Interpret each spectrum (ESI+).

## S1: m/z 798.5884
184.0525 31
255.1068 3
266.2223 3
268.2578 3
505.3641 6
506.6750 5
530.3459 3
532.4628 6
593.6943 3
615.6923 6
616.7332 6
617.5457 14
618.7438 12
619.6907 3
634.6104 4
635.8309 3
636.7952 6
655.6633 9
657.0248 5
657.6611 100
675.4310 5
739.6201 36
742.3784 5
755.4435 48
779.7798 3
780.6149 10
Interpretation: Best ion formula, uncertain: C45H83NO8P+. The selected precursor is its M+2 isotope peak. RT 58.6 min.

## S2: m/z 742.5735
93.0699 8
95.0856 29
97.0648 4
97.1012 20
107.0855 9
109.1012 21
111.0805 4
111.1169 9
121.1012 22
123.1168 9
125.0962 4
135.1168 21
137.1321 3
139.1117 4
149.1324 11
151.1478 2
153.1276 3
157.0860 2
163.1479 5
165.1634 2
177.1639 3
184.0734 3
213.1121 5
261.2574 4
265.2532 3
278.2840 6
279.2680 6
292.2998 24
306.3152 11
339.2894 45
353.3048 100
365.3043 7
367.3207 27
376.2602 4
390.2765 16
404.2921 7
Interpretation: Best ion formula, uncertain: C42H81NO7P+. RT 58.6 min.
Peak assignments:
  93.0699: C7H9+
  95.0856: C7H11+
  97.1012: C7H13+
  107.0855: C8H11+
  109.1012: C8H13+
  111.0805: C7H11O+
  111.1169: C8H15+
  121.1012: C9H13+
  123.1168: C9H15+
  125.0962: C8H13O+
  135.1168: C10H15+
  139.1117: C9H15O+
  149.1324: C11H17+
  163.1479: C12H19+
  213.1121: C11H17O4+
  261.2574: C19H33+
  278.2840: C19H36N+
  279.2680: C19H35O+
  292.2998: C20H38N+
  306.3152: C21H40N+
  339.2894: C21H39O3+
  353.3048: C22H41O3+
  365.3043: C23H41O3+
  367.3207: C23H43O3+
  376.2602: C19H39NO4P+
  390.2765: C20H41NO4P+
  404.2921: C21H43NO4P+

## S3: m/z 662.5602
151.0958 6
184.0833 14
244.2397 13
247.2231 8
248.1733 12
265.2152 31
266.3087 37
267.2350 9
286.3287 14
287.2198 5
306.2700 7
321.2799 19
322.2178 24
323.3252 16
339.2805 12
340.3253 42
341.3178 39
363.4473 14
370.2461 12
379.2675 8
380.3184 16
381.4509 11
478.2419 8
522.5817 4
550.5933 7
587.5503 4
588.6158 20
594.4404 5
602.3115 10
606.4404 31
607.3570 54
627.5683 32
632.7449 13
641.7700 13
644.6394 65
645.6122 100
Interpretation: The ion is C41H74NO5+. The selected precursor is its M+2 isotope peak. RT 58.8 min.

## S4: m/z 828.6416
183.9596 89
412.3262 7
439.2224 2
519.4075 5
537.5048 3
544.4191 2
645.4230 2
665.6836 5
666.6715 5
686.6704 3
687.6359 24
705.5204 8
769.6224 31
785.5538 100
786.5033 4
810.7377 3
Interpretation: Best ion formula, uncertain: C47H91NO8P+. A better scan would help confirm this. Much of the strong signal is not assigned to this ion. RT 58.9 min.

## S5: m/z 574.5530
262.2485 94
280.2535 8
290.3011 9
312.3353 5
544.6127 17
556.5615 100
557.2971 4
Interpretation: The ion is C38H72NO2+. A better scan would help confirm this. Much of the strong signal is not assigned to this ion. RT 58.9 min.

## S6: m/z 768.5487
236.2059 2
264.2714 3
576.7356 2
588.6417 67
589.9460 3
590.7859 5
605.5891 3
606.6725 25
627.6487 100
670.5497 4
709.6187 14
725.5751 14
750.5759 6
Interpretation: The ion is C41H80NNaO8P+. A better scan would help confirm this. Much of the strong signal is not assigned to this ion. RT 59.1 min.

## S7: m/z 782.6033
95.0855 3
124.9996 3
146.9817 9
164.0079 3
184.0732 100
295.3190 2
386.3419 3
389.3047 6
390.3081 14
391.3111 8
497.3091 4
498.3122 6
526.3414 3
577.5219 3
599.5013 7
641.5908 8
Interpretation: Best ion formula, uncertain: C45H85NO7P+. A better scan would help confirm this. RT 59.1 min.
Peak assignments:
  184.0732: C5H15NO4P+
  389.3047: C25H41O3+
  599.5013: C39H67O4+

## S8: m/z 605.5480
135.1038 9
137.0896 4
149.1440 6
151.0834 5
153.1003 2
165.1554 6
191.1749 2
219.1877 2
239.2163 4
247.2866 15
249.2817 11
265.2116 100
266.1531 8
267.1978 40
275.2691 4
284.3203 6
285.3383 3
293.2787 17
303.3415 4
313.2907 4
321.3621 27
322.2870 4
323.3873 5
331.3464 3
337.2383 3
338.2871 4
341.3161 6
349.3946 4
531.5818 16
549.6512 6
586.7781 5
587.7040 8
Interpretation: The ion is C39H73O4+. A better scan would help confirm this. RT 59.2 min.

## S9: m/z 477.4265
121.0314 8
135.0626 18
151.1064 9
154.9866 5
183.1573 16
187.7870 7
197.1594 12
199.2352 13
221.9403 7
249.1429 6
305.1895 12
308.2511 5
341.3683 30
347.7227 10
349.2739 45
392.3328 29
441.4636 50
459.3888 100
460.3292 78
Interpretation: Best ion formula, uncertain: C29H58NaO3+. Another ion of the same compound would help confirm this. RT 59.2 min.

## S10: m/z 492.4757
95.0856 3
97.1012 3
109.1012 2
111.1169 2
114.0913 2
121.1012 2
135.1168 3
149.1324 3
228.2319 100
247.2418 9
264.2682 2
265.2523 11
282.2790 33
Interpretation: Likely formula C32H61NO2 ([M+H]+, ion C32H62NO2+). Class: Fatty Acyls. RT 59.2 min.
Peak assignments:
  228.2319: C14H30NO+
  247.2418: C18H31+
  265.2523: C18H33O+
  282.2790: C18H36NO+
Chance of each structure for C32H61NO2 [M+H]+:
  CCCCCCCCC=CCCCCCCCC(=O)NC(=O)CCCCCCCCCCCCC (in silico): 20%
  other: 80%

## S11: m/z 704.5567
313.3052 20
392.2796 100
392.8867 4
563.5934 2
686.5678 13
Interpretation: The ion is C39H79NO7P+. A better scan would help confirm this. RT 59.2 min.

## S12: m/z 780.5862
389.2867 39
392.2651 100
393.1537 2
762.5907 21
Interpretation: The ion is C45H83NO7P+. A better scan would help confirm this. RT 59.5 min.

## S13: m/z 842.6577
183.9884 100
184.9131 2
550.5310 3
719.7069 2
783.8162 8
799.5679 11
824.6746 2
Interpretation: Best ion formula, uncertain: C48H93NO8P+. A better scan would help confirm this. RT 59.8 min.

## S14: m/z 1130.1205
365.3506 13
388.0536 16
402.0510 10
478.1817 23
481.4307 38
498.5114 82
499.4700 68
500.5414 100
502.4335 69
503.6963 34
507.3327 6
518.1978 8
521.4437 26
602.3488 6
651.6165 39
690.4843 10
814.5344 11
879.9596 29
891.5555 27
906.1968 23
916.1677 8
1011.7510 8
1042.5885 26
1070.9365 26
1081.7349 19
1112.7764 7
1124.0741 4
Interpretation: The ion is C72H145N4O4+. Another ion of the same compound would help confirm this. RT 59.9 min.

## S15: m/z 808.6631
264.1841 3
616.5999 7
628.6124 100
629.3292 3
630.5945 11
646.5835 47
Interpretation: Best ion formula, uncertain: C48H90NO8+. RT 59.9 min.
Peak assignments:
  616.5999: C41H78NO2+
  628.6124: C43H80O2+•

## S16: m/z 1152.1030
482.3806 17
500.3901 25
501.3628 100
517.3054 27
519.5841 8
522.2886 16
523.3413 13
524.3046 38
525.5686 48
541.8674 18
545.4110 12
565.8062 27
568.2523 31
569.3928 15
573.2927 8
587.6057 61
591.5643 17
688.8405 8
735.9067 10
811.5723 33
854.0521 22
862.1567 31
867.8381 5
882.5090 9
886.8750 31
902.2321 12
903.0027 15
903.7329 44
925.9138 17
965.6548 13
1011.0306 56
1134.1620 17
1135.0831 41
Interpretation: The ion is C72H144N4NaO4+. Another ion of the same compound would help confirm this. Much of the strong signal is not assigned to this ion. RT 60.0 min.

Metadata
Organism or sample type: Mus musculus
Mass spectrometer: LTQ Orbitrap Velos
Extract: MPLEx chloroform/methanol, lipid phase
Treatment: West Nile virus E218A mutant
Strain: C57BL/6J
Material: brain cortex
Method: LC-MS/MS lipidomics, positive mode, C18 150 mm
Time: 2 days
Dataset: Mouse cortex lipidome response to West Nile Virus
